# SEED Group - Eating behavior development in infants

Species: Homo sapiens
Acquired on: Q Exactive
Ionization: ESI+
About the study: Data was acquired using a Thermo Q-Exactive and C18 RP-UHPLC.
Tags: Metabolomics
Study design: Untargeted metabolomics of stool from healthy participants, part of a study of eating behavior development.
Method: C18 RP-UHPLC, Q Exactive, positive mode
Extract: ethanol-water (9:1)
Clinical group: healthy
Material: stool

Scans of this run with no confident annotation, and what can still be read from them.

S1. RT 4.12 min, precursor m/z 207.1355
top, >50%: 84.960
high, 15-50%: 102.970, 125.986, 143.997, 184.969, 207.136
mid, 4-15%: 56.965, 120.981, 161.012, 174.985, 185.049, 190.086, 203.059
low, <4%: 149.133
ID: Ion formula C11H20NaO2+; adduct and structure open. Another ion of the same compound would help confirm this. Much of the strong signal is not assigned to this ion.

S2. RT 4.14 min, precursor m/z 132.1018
top, >50%: 86.096 [C5H12N+]
high, 15-50%: 88.023
mid, 4-15%: 56.965, 69.070 [C5H9+], 79.018, 97.028, 122.019
low, <4%: 60.045, 87.100, 99.003, 132.102 [precursor]
ID: [M+H]+ of C6H13NO2; a weak lead is Leucine, CC(C)CC(N)C(=O)O or something close to it. Likely class: Carboxylic acids and derivatives.
Possible structures for C6H13NO2 [M+H]+ (probability): Leucine, CC(C)CC(N)C(=O)O (50%) | Isoleucine, CCC(C)C(N)C(=O)O (8%) | Norleucine, CCCCC(N)C(=O)O (3%) | not listed (39%)

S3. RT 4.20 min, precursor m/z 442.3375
top, >50%: 59.050 [C3H7O+]
high, 15-50%: 117.091 [C6H13O2+]
mid, 4-15%: 57.034 [C3H5O+], 175.133 [C9H19O3+]
low, <4%: 115.075, 233.175, 425.311
ID: Likely PPG (7), CC(O)COC(C)COC(C)COC(C)COC(C)COC(C)COC(C)CO (C21H44O8, [M+NH4]+). Likely class: Organooxygen compounds.
Possible structures for C21H44O8 [M+NH4]+ (probability): PPG (7), CC(O)COC(C)COC(C)COC(C)COC(C)COC(C)COC(C)CO (86%) | CC(O)COCC(C)OCC(C)OCC(C)OCC(C)OCC(C)OCC(C)O (3%) | not listed (11%)

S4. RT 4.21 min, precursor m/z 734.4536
top, >50%: 215.128 [C11H19O4+]
high, 15-50%: 89.060 [C4H9O2+], 133.086, 259.154 [C13H23O5+]
mid, 4-15%: 87.044 [C4H7O2+], 97.101 [C7H13+], 125.096 [C8H13O+], 177.112 [C8H17O4+], 216.131, 303.179 [C15H27O6+], 347.206 [C17H31O7+]
low, <4%: 99.044, 197.117, 241.143
ID: Ion C33H68NO16+, likely [M+NH4]+ of C33H64O16; structure open.

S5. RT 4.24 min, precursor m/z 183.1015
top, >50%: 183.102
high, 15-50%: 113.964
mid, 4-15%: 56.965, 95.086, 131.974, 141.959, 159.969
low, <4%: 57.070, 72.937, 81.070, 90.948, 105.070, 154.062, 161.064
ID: Ion C10H15O3+, likely [M+H]+ of C10H14O3; structure open.

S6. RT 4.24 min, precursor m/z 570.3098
top, >50%: 89.060, 133.086
high, 15-50%: 70.065 [C4H8N+], 73.029 [C3H5O2+], 87.044 [C4H7O2+], 177.112, 255.211 [C19H27+], 394.310 [C27H40NO+], 412.321 [C27H42NO2+], 510.289 [C27H44NO6S+], 549.972, 570.311 [precursor]
mid, 4-15%: 161.132 [C12H17+], 353.179 [C19H29O4S+]
ID: Ion C29H48NO8S+, likely [M+H]+ of C29H47NO8S; structure open. Likely class: Steroids and steroid derivatives. A better scan would help confirm this.

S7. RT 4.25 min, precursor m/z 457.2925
top, >50%: 59.050 [C3H7O+], 131.070 [C6H11O3+], 457.293 [precursor]
high, 15-50%: 103.075 [C5H11O2+]
mid, 4-15%: 60.053, 87.044 [C4H7O2+], 89.060, 115.075 [C6H11O2+], 117.091 [C6H13O2+], 132.074, 133.086, 415.246 [C23H36NaO5+], 447.349
low, <4%: 81.070
ID: Best ion formula, uncertain: C26H42NaO5+. Another ion of the same compound would help confirm this.

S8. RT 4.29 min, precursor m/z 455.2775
top, >50%: 455.277 [precursor]
mid, 4-15%: 59.050 [C3H7O+], 89.060, 131.070 [C6H11O3+], 133.086
low, <4%: 73.029 [C3H5O2+], 82.018, 87.044 [C4H7O2+], 131.060, 137.063, 152.060, 174.073, 196.085 [C12H13NaO+•], 215.127 [C11H19O4+]
ID: Best ion formula, uncertain: C26H40NaO5+. Another ion of the same compound would help confirm this.

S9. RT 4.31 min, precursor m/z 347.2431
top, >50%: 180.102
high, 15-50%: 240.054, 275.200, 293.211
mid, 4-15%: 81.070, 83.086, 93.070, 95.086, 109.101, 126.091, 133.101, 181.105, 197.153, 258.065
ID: Best ion formula, uncertain: C18H35O6+. A better scan would help confirm this. Much of the strong signal is not assigned to this ion.

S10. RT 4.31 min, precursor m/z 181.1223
top, >50%: 181.122 [precursor]
high, 15-50%: 135.117 [C10H15+], 163.112 [C11H15O+]
mid, 4-15%: 93.070 [C7H9+], 95.086 [C7H11+], 107.086 [C8H11+], 121.101 [C9H13+], 139.075 [C8H11O2+], 145.101 [C11H13+], 176.981
low, <4%: 56.965, 81.070 [C6H9+], 105.034, 174.985
ID: Likely Dihydroactinidiolide, CC1(C)CCCC2(C)OC(=O)C=C12 (C11H16O2, [M+H]+). Likely class: Benzofurans.
Possible structures for C11H16O2 [M+H]+ (probability): Dihydroactinidiolide, CC1(C)CCCC2(C)OC(=O)C=C12 (81%) | not listed (19%)

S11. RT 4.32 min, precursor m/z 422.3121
top, >50%: 81.070 [C6H9+], 123.117 [C9H15+], 125.096 [C8H13O+], 173.117 [C9H17O3+], 189.112 [C9H17O4+], 277.216 [C18H29O2+]
high, 15-50%: 67.055 [C5H7+], 95.086 [C7H11+], 97.101 [C7H13+], 99.080 [C6H11O+], 151.112 [C10H15O+], 161.133 [C12H17+], 177.127 [C12H17O+], 195.138 [C12H19O2+]
ID: Likely the lipid MG 18:1;O3 (C21H40O7, [M+NH4]+).

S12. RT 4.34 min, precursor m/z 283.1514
top, >50%: 89.060 [C4H9O2+], 250.104, 251.111, 283.151 [precursor]
high, 15-50%: 81.070 [C6H9+], 83.086 [C6H11+], 95.049 [C6H7O+], 133.086, 241.098, 242.105
mid, 4-15%: 56.965, 69.070 [C5H9+], 95.085 [C7H11+], 123.117 [C9H15+]
ID: Best ion formula, uncertain: C13H24NaO5+. A better scan would help confirm this.

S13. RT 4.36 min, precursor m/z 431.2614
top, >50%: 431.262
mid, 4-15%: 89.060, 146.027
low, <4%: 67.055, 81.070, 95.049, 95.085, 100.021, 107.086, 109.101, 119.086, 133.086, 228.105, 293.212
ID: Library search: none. No formula scored well. By mass alone: 119.086 C9H11+, 109.101 C8H13+, 107.086 C8H11+, 95.085 C7H11+, 89.060 C4H9O2+, 81.070 C6H9+, 67.055 C5H7+. Often a marker: 89.060 (polyethylene glycol unit); isomers are possible.

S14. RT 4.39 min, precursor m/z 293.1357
top, >50%: 121.065 [C8H9O+], 147.080 [C10H11O+], 233.115 [C12H18NaO3+], 293.136 [precursor]
high, 15-50%: 81.070 [C6H9+], 95.086 [C7H11+], 119.086 [C9H11+], 133.101, 135.080 [C9H11O+], 151.112 [C10H15O+], 159.117 [C12H15+], 171.080 [C12H11O+], 185.132, 237.127
ID: Best ion formula, uncertain: C14H22NaO5+.
Possible structures for C14H22O5 [M+Na]+ (probability): CC(=O)OCC1C2(C)CCC(O2)C1(C)COC(C)=O (15%) | C=CC(C)(C)C(C=C(C)COC(C)=O)OC(=O)CO (in silico) (4%) | not listed (81%)

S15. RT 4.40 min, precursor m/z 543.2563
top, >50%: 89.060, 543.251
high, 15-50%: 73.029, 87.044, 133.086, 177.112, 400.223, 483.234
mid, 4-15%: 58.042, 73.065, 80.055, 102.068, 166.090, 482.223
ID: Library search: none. No formula scored well. Precursor loses C2H4O2 to 483.234. By mass alone: 89.060 C4H9O2+, 87.044 C4H7O2+, 73.065 C4H9O+, 73.029 C3H5O2+. Often a marker: 89.060 (polyethylene glycol unit); isomers are possible.

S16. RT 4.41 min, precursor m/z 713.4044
top, >50%: 89.060
high, 15-50%: 87.044 [C4H7O2+], 133.086, 339.197 [C22H27O3+]
mid, 4-15%: 73.029 [C3H5O2+], 81.070 [C6H9+], 95.049 [C6H7O+], 95.086 [C7H11+], 102.067, 121.065 [C8H9O+], 147.080 [C10H11O+], 177.112, 265.160 [C19H21O+], 447.347 [C28H47O4+]
ID: Best ion formula, uncertain: C44H57O8+.

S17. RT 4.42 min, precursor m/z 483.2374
top, >50%: 95.049 [C6H7O+]
high, 15-50%: 71.013 [C3H3O2+], 89.060, 183.117 [C14H15+], 307.205 [C22H27O+], 353.211 [C23H29O3+]
mid, 4-15%: 67.055 [C5H7+], 95.013 [C5H3O2+], 133.101, 137.060 [C8H9O2+], 159.081 [C11H11O+], 169.101 [C13H13+], 335.201 [C23H27O2+], 423.218 [C26H31O5+]
ID: [M+H]+ of C28H34O7; a weak lead is Gedunin, CC(=O)OC1CC2C(C)(C)C(=O)C=CC2(C)C2CCC3(C)C(c4ccoc4)OC(=O)C4OC43C12C or something close to it.
Possible structures for C28H34O7 [M+H]+ (probability): Gedunin, CC(=O)OC1CC2C(C)(C)C(=O)C=CC2(C)C2CCC3(C)C(c4ccoc4)OC(=O)C4OC43C12C (27%) | CC(=O)OC1CC2C(C)(C)C(=O)C3OC3C2(C)C2CCC3(C)C(=CC(=O)OC3c3ccoc3)C12C (18%) | CC(=O)OC1CC2C(C)(C)C=CC(=O)C2(C)C2CCC3(C)C(c4ccoc4)OC(=O)C4OC43C12C (8%) | not listed (47%)

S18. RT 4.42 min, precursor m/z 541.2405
top, >50%: 89.060 [C4H9O2+], 133.086, 541.240 [precursor]
high, 15-50%: 73.029 [C3H5O2+], 80.055, 87.044 [C4H7O2+], 102.068, 177.112 [C8H17O4+], 481.219 [C26H34NaO7+]
mid, 4-15%: 58.042, 73.065 [C4H9O+], 124.081, 146.094, 221.139 [C10H21O5+]
ID: Ion C28H38NaO9+, likely [M+Na]+ of C28H38O9; structure open. A better scan would help confirm this.

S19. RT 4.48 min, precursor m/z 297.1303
top, >50%: 95.086 [C7H11+], 297.130 [precursor]
high, 15-50%: 81.070 [C6H9+], 231.117, 232.928, 237.110 [C11H18NaO4+], 275.107
mid, 4-15%: 67.055 [C5H7+], 109.101 [C8H13+], 123.117 [C9H15+], 155.107 [C9H15O2+], 249.128, 250.939, 279.232
ID: Best ion formula, uncertain: C13H22NaO6+.

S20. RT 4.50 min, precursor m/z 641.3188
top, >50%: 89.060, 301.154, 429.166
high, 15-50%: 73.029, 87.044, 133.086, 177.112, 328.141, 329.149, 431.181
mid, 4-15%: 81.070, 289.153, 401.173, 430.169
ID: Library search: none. No formula scored well. By mass alone: 89.060 C4H9O2+, 87.044 C4H7O2+, 81.070 C6H9+, 73.029 C3H5O2+. Often a marker: 89.060 (polyethylene glycol unit); isomers are possible.

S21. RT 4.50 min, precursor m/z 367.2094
top, >50%: 367.209 [precursor]
high, 15-50%: 81.070 [C6H9+], 83.086 [C6H11+], 89.060 [C4H9O2+], 95.085 [C7H11+], 155.143 [C10H19O+], 307.151 [C15H24NaO5+], 307.187 [C16H28NaO4+]
mid, 4-15%: 57.070 [C4H9+], 85.065 [C5H9O+], 107.085 [C8H11+], 133.086, 195.123 [C8H19O5+], 247.166 [C14H24NaO2+]
ID: Ion C18H32NaO6+, likely [M+Na]+ of C18H32O6; structure open.

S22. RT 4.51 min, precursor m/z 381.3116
top, >50%: 72.081 [C4H10N+], 89.107 [C4H13N2+], 321.167
high, 15-50%: 55.055 [C4H7+], 67.055 [C5H7+], 81.070 [C6H9+], 83.086 [C6H11+], 95.085 [C7H11+], 126.091 [C7H12NO+], 261.147, 346.273 [C22H36NO2+], 363.300 [C22H39N2O2+], 381.313 [precursor]
mid, 4-15%: 107.085 [C8H11+]
ID: Ion C22H41N2O3+, likely [M+H]+ of C22H40N2O3; structure open.
Possible structures for C22H40N2O3 [M+H]+ (probability): CCCCCC(O)C=CC1CCC(=O)C1CCCCC(=O)NCCCCN (in silico) (11%) | not listed (89%)

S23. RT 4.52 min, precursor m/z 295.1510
top, >50%: 295.151 [precursor]
high, 15-50%: 71.049 [C4H7O+], 95.086 [C7H11+], 135.117 [C10H15+], 153.127 [C10H17O+], 235.130 [C12H20NaO3+]
mid, 4-15%: 93.070 [C7H9+], 107.086 [C8H11+], 175.109 [C10H16NaO+], 291.138
low, <4%: 81.070 [C6H9+], 83.086 [C6H11+], 109.101 [C8H13+], 236.134
ID: Ion C14H24NaO5+, likely [M+Na]+ of C14H24O5; structure open. A better scan would help confirm this.

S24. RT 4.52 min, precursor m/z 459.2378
top, >50%: 81.034 [C5H5O+]
mid, 4-15%: 89.060, 95.049 [C6H7O+], 123.044 [C7H7O2+], 133.086, 171.117 [C13H15+], 173.096 [C12H13O+], 215.107 [C14H15O2+], 353.208, 381.206 [C24H29O4+]
low, <4%: 81.070, 107.085, 135.081, 441.226
ID: Ion C26H35O7+, likely [M+H]+ of C26H34O7; structure open.

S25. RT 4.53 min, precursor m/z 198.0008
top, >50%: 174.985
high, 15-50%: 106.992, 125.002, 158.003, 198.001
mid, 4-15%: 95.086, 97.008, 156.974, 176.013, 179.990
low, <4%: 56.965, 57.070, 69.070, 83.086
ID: Reads as calcium adduct ion (CaC5H8N3OS+).

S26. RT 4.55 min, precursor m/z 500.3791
top, >50%: 59.050 [C3H7O+]
high, 15-50%: 117.091 [C6H13O2+], 175.133 [C9H19O3+]
mid, 4-15%: 57.034 [C3H5O+], 233.175 [C12H25O4+]
low, <4%: 89.060, 115.075, 133.086, 447.347
ID: Likely PPG (8), CC(O)COC(C)COC(C)COC(C)COC(C)COC(C)COC(C)COC(C)CO (C24H50O9, [M+NH4]+). Likely class: Organooxygen compounds.
Possible structures for C24H50O9 [M+NH4]+ (probability): PPG (8), CC(O)COC(C)COC(C)COC(C)COC(C)COC(C)COC(C)COC(C)CO (72%) | CC(O)COC(C)COC(C)COC(C)COCC(C)OCC(C)OCC(C)OCC(C)O (6%) | not listed (22%)

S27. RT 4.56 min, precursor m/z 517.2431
top, >50%: 95.049 [C6H7O+], 185.096 [C13H13O+], 245.116 [C15H17O3+]
high, 15-50%: 81.034 [C5H5O+], 89.060 [C4H9O2+], 135.117 [C10H15+], 157.101 [C12H13+], 173.096 [C12H13O+], 187.111 [C13H15O+], 199.112 [C14H15O+], 237.127 [C17H17O+], 351.195 [C23H27O3+], 379.191 [C24H27O4+], 397.202 [C24H29O5+]
ID: Ion C28H37O9+, likely [M+H]+ of C28H36O9; structure open.

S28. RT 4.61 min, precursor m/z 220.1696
top, >50%: 164.107 [C10H14NO+], 220.170 [precursor]
high, 15-50%: 174.985
mid, 4-15%: 57.070 [C4H9+], 152.107 [C9H14NO+], 190.123 [C12H16NO+], 192.175 [C13H22N+], 198.001, 205.146 [C13H19NO+•]
low, <4%: 90.977, 120.081 [C8H10N+], 121.101 [C9H13+], 162.128 [C11H16N+], 175.148 [C13H19+]
ID: Ion C14H22NO+, likely [M+H]+ of C14H21NO; structure open.

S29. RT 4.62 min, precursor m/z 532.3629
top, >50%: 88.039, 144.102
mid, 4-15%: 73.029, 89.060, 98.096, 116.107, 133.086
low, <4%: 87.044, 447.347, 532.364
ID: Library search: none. Ranked ion formulas (unconfirmed): C31H50NO6+ (92% of fragment height). Under C31H50NO6+: main product ions: 144.102 C7H14NO2+, 116.107 C6H14NO+, 98.096 C6H12N+, 88.039 C3H6NO2+, 73.029 C3H5O2+.
